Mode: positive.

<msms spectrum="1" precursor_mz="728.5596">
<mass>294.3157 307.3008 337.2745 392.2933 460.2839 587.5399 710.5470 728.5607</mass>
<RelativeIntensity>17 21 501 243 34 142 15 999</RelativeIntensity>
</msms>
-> Neutral losses: C2H8NO4P to 587.5399. Main product ions: 587.5399 C39H71O3+, 460.2839 C23H43NO6P+, 337.2745 C21H37O3+, 307.3008 C21H39O+. Tentatively the lipid PE O-36:3 (C41H78NO7P, [M+H]+). Elutes at 7.4 min.

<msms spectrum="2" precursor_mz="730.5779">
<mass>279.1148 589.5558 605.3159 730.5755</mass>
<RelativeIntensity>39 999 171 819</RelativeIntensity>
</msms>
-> Neutral losses: C2H8NO4P to 589.5558. Best ion formula, uncertain: C41H81NO7P+. Elutes at 7.5 min.

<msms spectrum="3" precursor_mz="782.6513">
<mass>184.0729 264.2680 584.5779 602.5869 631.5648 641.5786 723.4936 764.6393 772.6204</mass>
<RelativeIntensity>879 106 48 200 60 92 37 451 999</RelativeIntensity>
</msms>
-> Neutral losses: H2O to 764.6393, C6H12O6 to 602.5869. Elutes at 7.5 min.

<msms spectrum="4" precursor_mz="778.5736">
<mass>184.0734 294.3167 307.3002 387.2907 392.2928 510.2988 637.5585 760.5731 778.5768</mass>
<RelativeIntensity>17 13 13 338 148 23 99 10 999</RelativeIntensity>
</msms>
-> Tentatively the lipid PE O-40:6 (C45H80NO7P, [M+H]+). Elutes at 7.6 min.

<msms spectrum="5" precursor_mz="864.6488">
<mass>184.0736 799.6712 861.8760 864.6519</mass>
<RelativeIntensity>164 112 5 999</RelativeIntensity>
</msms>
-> C50H91NO8P+; most likely C50H90NO8P as [M+H]+. No structure assigned. Elutes at 7.6 min.

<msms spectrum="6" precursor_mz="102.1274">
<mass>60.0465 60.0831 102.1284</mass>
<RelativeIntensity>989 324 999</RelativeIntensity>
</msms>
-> Best ion formula, uncertain: C6H16N+. Elutes at 7.7 min.

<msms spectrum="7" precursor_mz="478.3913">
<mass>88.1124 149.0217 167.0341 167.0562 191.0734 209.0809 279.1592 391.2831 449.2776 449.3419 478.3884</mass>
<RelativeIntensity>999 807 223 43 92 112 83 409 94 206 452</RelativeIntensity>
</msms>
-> Best ion formula, uncertain: C29H52NO4+. Elutes at 7.7 min.

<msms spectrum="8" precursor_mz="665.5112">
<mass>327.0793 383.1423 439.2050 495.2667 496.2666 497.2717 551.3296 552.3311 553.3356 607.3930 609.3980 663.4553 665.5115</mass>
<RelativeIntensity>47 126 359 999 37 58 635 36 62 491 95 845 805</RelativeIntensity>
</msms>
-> The ion is C41H70NaO5+. This ion alone may not settle the call. Some main peaks are unassigned, so the spectrum may be mixed. Elutes at 7.7 min.

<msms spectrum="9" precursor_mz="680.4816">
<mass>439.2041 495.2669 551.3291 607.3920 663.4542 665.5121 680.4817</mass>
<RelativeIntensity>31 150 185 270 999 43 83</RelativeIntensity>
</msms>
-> Neutral losses: NH3 to 663.4542. Assigned ions: 663.4542 C42H64O4P+, 607.3920 C38H56O4P+, 551.3291 C34H48O4P+. Likely Tris(2,4-di-tert-butylphenyl)phosphate, CC(C)(C)c1ccc(OP(=O)(Oc2ccc(C(C)(C)C)cc2C(C)(C)C)Oc2ccc(C(C)(C)C)cc2C(C)(C)C)c(C(C)(C)C)c1 (C42H63O4P, [M+NH4]+). Class: Organic phosphoric acids and derivatives. Elutes at 7.7 min.
Candidates for C42H63O4P [M+NH4]+, with the chance of each: Tris(2,4-di-tert-butylphenyl)phosphate, CC(C)(C)c1ccc(OP(=O)(Oc2ccc(C(C)(C)C)cc2C(C)(C)C)Oc2ccc(C(C)(C)C)cc2C(C)(C)C)c(C(C)(C)C)c1, p=0.73 | tris(3,5-ditert-butylphenyl) phosphate, CC(C)(C)c1cc(OP(=O)(Oc2cc(C(C)(C)C)cc(C(C)(C)C)c2)Oc2cc(C(C)(C)C)cc(C(C)(C)C)c2)cc(C(C)(C)C)c1, p=0.04 | other, p=0.23

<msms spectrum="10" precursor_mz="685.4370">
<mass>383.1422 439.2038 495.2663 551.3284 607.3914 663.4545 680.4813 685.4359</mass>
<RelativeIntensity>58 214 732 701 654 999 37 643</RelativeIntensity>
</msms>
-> Neutral losses: C6H6 to 607.3914. Tentatively Tris(2,4-di-tert-butylphenyl)phosphate, CC(C)(C)c1ccc(OP(=O)(Oc2ccc(C(C)(C)C)cc2C(C)(C)C)Oc2ccc(C(C)(C)C)cc2C(C)(C)C)c(C(C)(C)C)c1 (C42H63O4P, [M+Na]+). Elutes at 7.7 min.
Candidates for C42H63O4P [M+Na]+, with the chance of each: Tris(2,4-di-tert-butylphenyl)phosphate, CC(C)(C)c1ccc(OP(=O)(Oc2ccc(C(C)(C)C)cc2C(C)(C)C)Oc2ccc(C(C)(C)C)cc2C(C)(C)C)c(C(C)(C)C)c1, p=0.63 | tris(3,5-ditert-butylphenyl) phosphate, CC(C)(C)c1cc(OP(=O)(Oc2cc(C(C)(C)C)cc(C(C)(C)C)c2)Oc2cc(C(C)(C)C)cc(C(C)(C)C)c2)cc(C(C)(C)C)c1, p=0.05 | other, p=0.32

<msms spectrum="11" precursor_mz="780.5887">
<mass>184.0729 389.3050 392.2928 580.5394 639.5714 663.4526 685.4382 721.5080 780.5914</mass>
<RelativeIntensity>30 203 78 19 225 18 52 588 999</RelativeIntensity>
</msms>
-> Neutral losses: C2H8NO4P to 639.5714. Peaks explained: 639.5714 C43H75O3+, 389.3050 C25H41O3+, 184.0729 C5H15NO4P+. Best ion formula, uncertain: C45H83NO7P+. Elutes at 7.7 min.

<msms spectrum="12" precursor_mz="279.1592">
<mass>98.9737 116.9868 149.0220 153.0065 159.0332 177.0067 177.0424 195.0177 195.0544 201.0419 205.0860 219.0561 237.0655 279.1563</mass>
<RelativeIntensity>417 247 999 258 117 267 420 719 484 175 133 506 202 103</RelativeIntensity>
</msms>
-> The ion is C16H23O4+. Some main peaks are unassigned, so the spectrum may be mixed. Elutes at 7.7 min.

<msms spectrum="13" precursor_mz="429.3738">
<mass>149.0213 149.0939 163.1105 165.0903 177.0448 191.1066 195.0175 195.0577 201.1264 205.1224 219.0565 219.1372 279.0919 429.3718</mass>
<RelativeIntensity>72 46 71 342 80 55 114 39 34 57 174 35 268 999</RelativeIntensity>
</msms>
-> The ion is C29H49O2+. A better scan would help confirm this. Elutes at 7.7 min.

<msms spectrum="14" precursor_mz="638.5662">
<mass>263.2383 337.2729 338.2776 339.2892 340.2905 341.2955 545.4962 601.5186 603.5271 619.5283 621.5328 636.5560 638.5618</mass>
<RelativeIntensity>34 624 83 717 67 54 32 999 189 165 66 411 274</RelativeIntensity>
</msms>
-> Neutral losses: H2O + NH3 to 603.5271. Best ion formula, uncertain: C39H74NO5+. Elutes at 7.7 min.

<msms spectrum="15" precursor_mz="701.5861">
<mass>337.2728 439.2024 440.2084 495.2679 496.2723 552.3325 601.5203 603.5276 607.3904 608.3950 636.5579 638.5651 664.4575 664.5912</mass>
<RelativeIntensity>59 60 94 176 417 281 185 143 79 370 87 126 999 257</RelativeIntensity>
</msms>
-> The ion is C43H77N2O5+. This ion alone may not settle the call. Some main peaks are unassigned, so the spectrum may be mixed. Elutes at 7.7 min.

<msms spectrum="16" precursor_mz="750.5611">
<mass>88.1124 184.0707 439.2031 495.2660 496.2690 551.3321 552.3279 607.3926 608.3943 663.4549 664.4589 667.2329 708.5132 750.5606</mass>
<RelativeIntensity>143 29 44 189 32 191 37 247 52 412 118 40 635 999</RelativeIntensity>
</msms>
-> Neutral losses: C3H6 to 708.5132. Small ions: 88.1124 C5H14N+. Elutes at 7.7 min.

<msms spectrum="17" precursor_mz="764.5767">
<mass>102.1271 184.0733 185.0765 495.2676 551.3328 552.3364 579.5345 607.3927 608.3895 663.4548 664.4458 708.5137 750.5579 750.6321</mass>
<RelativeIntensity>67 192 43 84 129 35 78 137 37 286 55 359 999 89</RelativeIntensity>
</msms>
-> Neutral losses: C4H8 to 708.5137. Small ions: 102.1271 C6H16N+. Elutes at 7.7 min.

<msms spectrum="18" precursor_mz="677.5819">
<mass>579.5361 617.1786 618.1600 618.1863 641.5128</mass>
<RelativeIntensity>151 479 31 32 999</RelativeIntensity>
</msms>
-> Best ion formula, uncertain: C41H77N2O5+. This ion alone may not settle the call. Some main peaks are unassigned, so the spectrum may be mixed. Elutes at 7.8 min.

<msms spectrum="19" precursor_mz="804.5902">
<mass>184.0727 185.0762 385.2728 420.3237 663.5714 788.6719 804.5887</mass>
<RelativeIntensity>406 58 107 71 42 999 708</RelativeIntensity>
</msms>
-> The ion is C47H83NO7P+. Elutes at 7.8 min.

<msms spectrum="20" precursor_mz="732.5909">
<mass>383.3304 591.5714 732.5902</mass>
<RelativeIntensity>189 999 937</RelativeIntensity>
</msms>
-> Neutral losses: C2H8NO4P to 591.5714. Peaks explained: 591.5714 C39H75O3+, 383.3304 C27H43O+. Best ion formula, uncertain: C41H83NO7P+. Elutes at 7.8 min.

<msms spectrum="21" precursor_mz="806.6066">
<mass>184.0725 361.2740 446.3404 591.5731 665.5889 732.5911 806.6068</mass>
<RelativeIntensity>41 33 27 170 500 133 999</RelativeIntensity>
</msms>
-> Neutral losses: C2H8NO4P to 665.5889. Assigned ions: 591.5731 C39H75O3+, 446.3404 C24H49NO4P+, 361.2740 C23H37O3+, 184.0725 C5H15NO4P+. Best ion formula, uncertain: C47H85NO7P+. Elutes at 7.9 min.

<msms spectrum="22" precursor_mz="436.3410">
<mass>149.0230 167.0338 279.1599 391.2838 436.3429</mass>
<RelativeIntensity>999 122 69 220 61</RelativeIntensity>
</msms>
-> Neutral losses: C2H7N to 391.2838. C26H46NO4+; most likely C26H42O4 as [M+NH4]+. No structure assigned. A better scan would help confirm this. Elutes at 7.9 min.

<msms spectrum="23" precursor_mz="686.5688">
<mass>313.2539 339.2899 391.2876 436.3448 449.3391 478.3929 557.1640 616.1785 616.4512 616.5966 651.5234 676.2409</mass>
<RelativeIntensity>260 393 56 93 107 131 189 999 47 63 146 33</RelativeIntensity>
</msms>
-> Best ion formula, uncertain: C43H76NO5+. A better scan would help confirm this. Some main peaks are unassigned, so the spectrum may be mixed. Elutes at 7.9 min.

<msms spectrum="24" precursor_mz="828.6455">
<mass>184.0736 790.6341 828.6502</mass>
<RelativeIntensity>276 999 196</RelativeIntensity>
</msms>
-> Assigned ions: 790.6341 C44H89NO8P+, 184.0736 C5H15NO4P+. Best ion formula, uncertain: C47H91NO8P+. Elutes at 8.0 min.

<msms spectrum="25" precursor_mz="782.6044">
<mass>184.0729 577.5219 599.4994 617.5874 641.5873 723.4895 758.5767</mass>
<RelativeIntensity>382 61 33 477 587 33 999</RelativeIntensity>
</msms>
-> Neutral losses: C2H8NO4P to 641.5873. Fragments: 641.5873 C43H77O3+, 617.5874 C41H77O3+, 577.5219 C37H69O4+, 184.0729 C5H15NO4P+. Best ion formula, uncertain: C45H85NO7P+. Elutes at 8.0 min.

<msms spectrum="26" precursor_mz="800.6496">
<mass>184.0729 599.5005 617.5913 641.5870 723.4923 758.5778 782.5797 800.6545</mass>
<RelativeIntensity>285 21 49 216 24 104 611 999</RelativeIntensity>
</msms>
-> Best ion formula, uncertain: C46H91NO7P+. Elutes at 8.0 min.

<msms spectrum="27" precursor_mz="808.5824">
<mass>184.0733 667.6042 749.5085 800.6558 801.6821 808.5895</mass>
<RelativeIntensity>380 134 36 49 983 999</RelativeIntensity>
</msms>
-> The ion is C44H84NNaO8P+. Elutes at 8.0 min.

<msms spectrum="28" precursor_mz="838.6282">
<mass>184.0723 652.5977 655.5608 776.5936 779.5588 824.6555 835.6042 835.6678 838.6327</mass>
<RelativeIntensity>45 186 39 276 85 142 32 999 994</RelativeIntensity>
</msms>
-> Best ion formula, uncertain: C46H90NNaO8P+. Elutes at 8.1 min.

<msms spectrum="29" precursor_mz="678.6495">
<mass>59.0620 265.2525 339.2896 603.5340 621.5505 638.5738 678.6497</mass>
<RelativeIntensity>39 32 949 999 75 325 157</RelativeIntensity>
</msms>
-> Reads as inorganic or metal-containing ion. A better scan would help confirm this. Elutes at 8.1 min.

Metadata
Species: Mus musculus
Study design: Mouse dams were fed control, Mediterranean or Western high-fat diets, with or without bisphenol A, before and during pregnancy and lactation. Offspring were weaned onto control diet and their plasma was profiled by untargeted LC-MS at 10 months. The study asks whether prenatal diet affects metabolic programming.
Time: 10 months
Material: plasma
Treatment: maternal Mediterranean high-fat diet, no BPA
Title: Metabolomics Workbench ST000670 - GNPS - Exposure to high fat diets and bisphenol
